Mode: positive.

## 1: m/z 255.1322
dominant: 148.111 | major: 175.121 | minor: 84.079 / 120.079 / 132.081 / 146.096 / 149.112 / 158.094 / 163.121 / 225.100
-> C12H19N2O4+; most likely C12H18N2O4 as [M+H]+. No structure assigned. RT = 41 s.
Peak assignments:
84.079 C5H10N+ loss of C7H9NO4
120.079 C8H10N+ loss of C4H9NO4
146.096 C10H12N+ loss of C2H7NO4
148.111 C10H14N+ loss of C2H5NO4
158.094 C11H12N+ loss of CH7NO4
163.121 C10H15N2+ loss of C2H4O4
175.121 C11H15N2+ loss of CH4O4
Candidates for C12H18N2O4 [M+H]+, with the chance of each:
pyrraline, NC(CCCCn1c(C=O)ccc1CO)C(=O)O: 0.30
not listed: 0.70

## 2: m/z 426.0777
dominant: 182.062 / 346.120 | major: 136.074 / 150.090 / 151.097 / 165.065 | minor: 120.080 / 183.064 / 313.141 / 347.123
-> C17H20N3O6S2+; most likely C17H19N3O6S2 as [M+H]+. No structure assigned. RT = 181 s.
Peak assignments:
120.080 C8H10N+
136.074 C8H10NO+
150.090 C9H12NO+
165.065 C8H9N2O2+
182.062 C9H12NOS+
346.120 C17H20N3O3S+ loss of SO3

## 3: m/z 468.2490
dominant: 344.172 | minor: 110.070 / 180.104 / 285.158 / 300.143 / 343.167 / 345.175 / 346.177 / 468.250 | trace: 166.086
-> Ion formula probably C26H34N3O5+. This scan alone may not settle the call. RT = 229 s.
Peak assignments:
110.070 C5H8N3+
166.086 C9H12NO2+
285.158 C17H21N2O2+ loss of C9H13NO3
343.167 C24H23O2+ loss of C2H11N3O3
468.250 C26H34N3O5+ precursor

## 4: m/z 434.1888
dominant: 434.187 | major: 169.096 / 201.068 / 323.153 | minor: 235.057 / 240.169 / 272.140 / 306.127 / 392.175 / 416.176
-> C17H32N5O4S2+; most likely C17H31N5O4S2 as [M+H]+. No structure assigned. This scan alone may not settle the call. RT = 26 s.
Peak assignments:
169.096 C8H13N2O2+
240.169 C12H22N3O2+ loss of C5H10N2O2S2
272.140 C12H22N3O2S+ loss of C5H10N2O2S
392.175 C15H30N5O3S2+ loss of C2H2O
416.176 C17H30N5O3S2+ loss of H2O
434.187 C17H32N5O4S2+ precursor

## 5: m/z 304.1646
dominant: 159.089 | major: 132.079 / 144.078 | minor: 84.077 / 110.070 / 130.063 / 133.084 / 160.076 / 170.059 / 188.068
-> Tentatively tryptophylvaline, CC(C)C(NC(=O)C(N)Cc1c[nH]c2ccccc12)C(=O)O or a related isomer (C16H21N3O3, [M+H]+). Likely class: Carboxylic acids and derivatives. RT = 148 s.
Peak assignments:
110.070 C5H8N3+ loss of C11H14O3
130.063 C9H8N+ loss of C7H14N2O3
132.079 C9H10N+ loss of C7H12N2O3
144.078 C10H10N+ loss of C6H12N2O3
159.089 C10H11N2+ loss of C6H11NO3
170.059 C11H8NO+ loss of C5H14N2O2
188.068 C11H10NO2+ loss of C5H12N2O
Candidates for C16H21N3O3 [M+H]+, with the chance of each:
tryptophylvaline, CC(C)C(NC(=O)C(N)Cc1c[nH]c2ccccc12)C(=O)O: 0.70
not listed: 0.30

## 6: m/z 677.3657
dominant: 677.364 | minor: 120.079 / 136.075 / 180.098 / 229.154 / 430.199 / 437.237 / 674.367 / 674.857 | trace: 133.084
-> Fragments with one fitting formula: 120.079 C8H10N+. RT = 236 s

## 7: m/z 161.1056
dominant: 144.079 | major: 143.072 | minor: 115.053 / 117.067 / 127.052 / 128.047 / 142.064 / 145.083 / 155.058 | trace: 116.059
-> Precursor loses NH3 to 144.079. Tentative formulas, best first: C10H13N2+ 0.98. If right, neutral C10H12N2, [M+H]+. Under C10H13N2+: assigned ions: 144.079 C10H10N+, 115.053 C9H7+. RT = 64 s

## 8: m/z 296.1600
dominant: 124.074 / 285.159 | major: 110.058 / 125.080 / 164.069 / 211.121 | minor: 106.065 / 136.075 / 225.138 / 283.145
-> Fragments with one fitting formula: 106.065 C7H8N+. RT = 245 s

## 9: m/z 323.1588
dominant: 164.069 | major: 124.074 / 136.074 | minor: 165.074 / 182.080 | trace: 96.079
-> Ion formula probably C16H23N2O5+. RT = 186 s.
Peak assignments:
124.074 C7H10NO+ loss of C9H13NO4
136.074 C8H10NO+ loss of C8H13NO4
164.069 C9H10NO2+ loss of C7H13NO3
182.080 C9H12NO3+ loss of C7H11NO2

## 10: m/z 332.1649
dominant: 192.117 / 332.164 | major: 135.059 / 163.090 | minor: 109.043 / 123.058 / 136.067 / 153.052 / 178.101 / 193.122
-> [M+H]+ of C19H22FNO3; best candidate, uncertain: COc1cc(OCC2CNCCC2c2ccc(F)cc2)ccc1O. Likely class: Piperidines. RT = 225 s.
Peak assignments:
109.043 C7H6F+
123.058 C8H8F+
135.059 C9H8F+ loss of C10H15NO3
153.052 C8H9O3+ loss of C11H14FN
163.090 C11H12F+ loss of C8H11NO3
178.101 C11H13FN+ loss of C8H10O3
192.117 C12H15FN+ loss of C7H8O3
332.164 C19H23FNO3+ precursor
Candidates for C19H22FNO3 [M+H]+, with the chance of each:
COc1cc(OCC2CNCCC2c2ccc(F)cc2)ccc1O: 0.60
COc1ccc(OCC2CNCCC2c2ccc(F)cc2)cc1O: 0.13
not listed: 0.27

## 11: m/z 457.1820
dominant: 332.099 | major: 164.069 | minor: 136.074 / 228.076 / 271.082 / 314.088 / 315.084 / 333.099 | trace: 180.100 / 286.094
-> No confident match or formula. RT = 205 s

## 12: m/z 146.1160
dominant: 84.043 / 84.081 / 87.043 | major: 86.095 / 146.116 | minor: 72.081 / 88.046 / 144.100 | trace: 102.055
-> [M]+ of C7H16NO2; best candidate, uncertain: Acetylcholine, CC(=O)OCC[N+](C)(C)C. RT = 14 s.
Peak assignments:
72.081 C4H10N+ loss of C3H6O2
84.043 C4H6NO+ loss of C3H10O
84.081 C5H10N+ loss of C2H6O2
86.095 C5H12N+ loss of C2H4O2
87.043 C4H7O2+ loss of C3H9N
102.055 C4H8NO2+ loss of C3H8
146.116 C7H16NO2+ precursor
Candidates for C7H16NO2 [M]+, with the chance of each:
Acetylcholine, CC(=O)OCC[N+](C)(C)C: 0.55
Deoxycarnitine, C[N+](C)(C)CCCC(=O)O: 0.09
not listed: 0.36

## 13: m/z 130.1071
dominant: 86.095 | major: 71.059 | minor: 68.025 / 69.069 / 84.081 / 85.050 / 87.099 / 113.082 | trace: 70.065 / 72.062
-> Fragments with one fitting formula: 71.059 C3H7N2+, 69.069 C5H9+. RT = 19 s

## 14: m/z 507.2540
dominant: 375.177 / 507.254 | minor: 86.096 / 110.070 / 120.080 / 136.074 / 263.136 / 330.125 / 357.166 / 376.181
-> Fragments with one fitting formula: 120.080 C8H10N+, 86.096 C5H12N+. RT = 179 s

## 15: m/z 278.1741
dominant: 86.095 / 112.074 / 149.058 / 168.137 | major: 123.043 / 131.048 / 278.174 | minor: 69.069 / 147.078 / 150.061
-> [M+H]+ of C16H23NO3, probably O=C(CCCCc1ccc(O)c(O)c1)N1CCCCC1. Likely class: Piperidines. RT = 257 s.
Peak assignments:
69.069 C5H9+
86.095 C5H12N+ from *N1CCCCC1
112.074 C6H10NO+ from *C(=O)N1CCCCC1
123.043 C7H7O2+ from *Cc1ccc(O)c(O)c1
131.048 C9H7O+ loss of C7H17NO2
147.078 C10H11O+ loss of C6H13NO2
149.058 C9H9O2+ loss of C7H15NO
168.137 C10H18NO+ from *CCCCC(=O)N1CCCCC1
278.174 C16H24NO3+ precursor
Candidates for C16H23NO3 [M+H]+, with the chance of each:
O=C(CCCCc1ccc(O)c(O)c1)N1CCCCC1: 0.75
not listed: 0.25

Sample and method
Organism: Homo sapiens
Mass spectrometer: maXis
Preparation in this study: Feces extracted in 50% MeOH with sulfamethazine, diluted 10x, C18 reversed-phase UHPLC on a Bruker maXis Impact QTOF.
This injection: extract: 50% methanol; treatment: no buffer; material: feces; clinical group: HIV infection with opioid and methamphetamine addiction; method: C18 RP-UHPLC, Bruker maXis Impact
Study: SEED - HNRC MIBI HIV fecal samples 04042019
